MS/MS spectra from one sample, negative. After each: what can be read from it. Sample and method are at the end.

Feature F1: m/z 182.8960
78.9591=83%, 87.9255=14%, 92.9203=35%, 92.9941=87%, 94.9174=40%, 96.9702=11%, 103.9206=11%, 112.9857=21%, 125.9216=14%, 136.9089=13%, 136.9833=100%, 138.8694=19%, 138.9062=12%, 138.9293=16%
Reads as inorganic or metal-containing ion. RT = 2.1 min CE 40.

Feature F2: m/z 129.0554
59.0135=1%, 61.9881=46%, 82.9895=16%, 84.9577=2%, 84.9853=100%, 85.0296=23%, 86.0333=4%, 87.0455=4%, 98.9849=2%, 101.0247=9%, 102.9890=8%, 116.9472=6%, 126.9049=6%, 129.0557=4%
Composition C6H9O3-; not identified further. Much of the strong signal is not assigned to this ion. The spectrum may be mixed. RT = 2.1 min CE 40.

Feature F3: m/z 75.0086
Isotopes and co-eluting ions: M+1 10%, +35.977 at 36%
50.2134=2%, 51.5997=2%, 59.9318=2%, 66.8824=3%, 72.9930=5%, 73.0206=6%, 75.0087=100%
Ion formula probably C2H3O3-. RT = 2.1 min CE 40.

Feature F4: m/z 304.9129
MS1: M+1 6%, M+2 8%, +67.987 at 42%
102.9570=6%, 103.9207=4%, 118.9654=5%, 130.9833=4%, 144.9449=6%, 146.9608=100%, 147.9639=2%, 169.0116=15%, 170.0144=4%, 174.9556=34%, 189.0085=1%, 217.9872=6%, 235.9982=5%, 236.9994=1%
Reads as inorganic or metal-containing ion. RT = 2.0 min CE 40.

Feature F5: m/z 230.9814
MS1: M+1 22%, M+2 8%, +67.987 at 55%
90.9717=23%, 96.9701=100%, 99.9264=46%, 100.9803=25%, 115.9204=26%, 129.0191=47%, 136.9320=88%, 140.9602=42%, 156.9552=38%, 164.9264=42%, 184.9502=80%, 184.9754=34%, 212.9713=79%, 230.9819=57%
Reads as inorganic or metal-containing ion. RT = 2.0 min CE 40.

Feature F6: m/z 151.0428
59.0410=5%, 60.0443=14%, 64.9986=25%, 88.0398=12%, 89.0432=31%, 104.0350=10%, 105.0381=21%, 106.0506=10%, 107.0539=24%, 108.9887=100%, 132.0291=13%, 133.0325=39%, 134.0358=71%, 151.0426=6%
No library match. Formula: undetermined. Losses from the precursor: H2O to 133.0325, CO2 to 107.0539, CH2O2 to 105.0381. RT = 2.1 min CE 40.

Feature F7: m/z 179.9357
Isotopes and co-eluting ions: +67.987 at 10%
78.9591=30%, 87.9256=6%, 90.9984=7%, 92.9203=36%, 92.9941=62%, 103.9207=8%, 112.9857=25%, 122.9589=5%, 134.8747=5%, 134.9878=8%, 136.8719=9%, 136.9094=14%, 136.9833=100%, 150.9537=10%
Reads as inorganic or metal-containing ion. RT = 2.1 min CE 40.

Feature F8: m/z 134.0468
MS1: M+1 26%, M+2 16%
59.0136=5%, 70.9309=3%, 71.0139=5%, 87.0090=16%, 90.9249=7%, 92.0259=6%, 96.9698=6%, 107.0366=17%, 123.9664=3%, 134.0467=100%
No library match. Formula: undetermined. Losses from the precursor: HCN to 107.0366. RT = 2.2 min CE 40.

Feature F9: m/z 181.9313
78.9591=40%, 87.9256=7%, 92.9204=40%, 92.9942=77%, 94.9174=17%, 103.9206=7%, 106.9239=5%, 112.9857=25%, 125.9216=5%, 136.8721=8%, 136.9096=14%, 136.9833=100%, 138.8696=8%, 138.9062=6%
Reads as inorganic or metal-containing ion. RT = 2.1 min CE 40.

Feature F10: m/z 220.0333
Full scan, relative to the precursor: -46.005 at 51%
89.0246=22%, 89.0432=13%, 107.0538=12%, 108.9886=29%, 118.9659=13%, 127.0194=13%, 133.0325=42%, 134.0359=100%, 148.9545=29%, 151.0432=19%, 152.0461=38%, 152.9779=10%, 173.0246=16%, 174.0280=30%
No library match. Formula: undetermined. Losses from the precursor: CH2O2 to 174.0280. RT = 2.0 min CE 40.

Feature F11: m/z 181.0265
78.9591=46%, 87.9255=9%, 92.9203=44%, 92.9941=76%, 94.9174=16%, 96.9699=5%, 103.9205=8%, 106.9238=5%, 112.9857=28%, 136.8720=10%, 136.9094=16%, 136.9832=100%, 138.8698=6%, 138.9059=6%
Likely formula C5H11O5P ([M-H]-, ion C5H10O5P-). Much of the strong signal is not assigned to this ion. The spectrum may be mixed. RT = 2.1 min CE 40.

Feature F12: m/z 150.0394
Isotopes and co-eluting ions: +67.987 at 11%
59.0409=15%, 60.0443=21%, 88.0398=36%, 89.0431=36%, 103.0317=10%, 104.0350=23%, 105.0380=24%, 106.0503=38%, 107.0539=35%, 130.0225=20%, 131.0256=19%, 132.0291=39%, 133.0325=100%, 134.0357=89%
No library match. Formula: undetermined. Losses from the precursor: H2O to 132.0291, CO2 to 106.0503, CH2O2 to 104.0350. RT = 2.1 min CE 40.

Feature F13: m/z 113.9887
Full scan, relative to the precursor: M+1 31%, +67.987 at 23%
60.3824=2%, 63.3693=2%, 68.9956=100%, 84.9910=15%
Likely Trifluoroacetic acid, O=C(O)C(F)(F)F (C2HF3O2, [M-H]-). What was isolated is the M+1 isotope of that ion. RT = 2.1 min CE 40.

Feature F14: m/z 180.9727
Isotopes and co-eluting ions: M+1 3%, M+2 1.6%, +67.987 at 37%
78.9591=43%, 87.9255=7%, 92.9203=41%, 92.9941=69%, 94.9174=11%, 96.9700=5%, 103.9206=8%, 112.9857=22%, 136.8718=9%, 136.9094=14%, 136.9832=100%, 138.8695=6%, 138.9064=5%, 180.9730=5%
Reads as inorganic or metal-containing ion. RT = 2.1 min CE 40.

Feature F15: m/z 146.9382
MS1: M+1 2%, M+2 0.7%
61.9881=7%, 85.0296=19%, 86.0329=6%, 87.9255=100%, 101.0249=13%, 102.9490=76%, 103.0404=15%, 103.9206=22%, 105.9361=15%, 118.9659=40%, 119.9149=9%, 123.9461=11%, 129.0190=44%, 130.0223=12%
Reads as inorganic or metal-containing ion. RT = 2.1 min CE 40.

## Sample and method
Source: Caenorhabditis elegans
Run details: fraction: 4.5-5 min; treatment: heat shock; method: negative mode; fractionation: fraction 4.5-5 min
Title: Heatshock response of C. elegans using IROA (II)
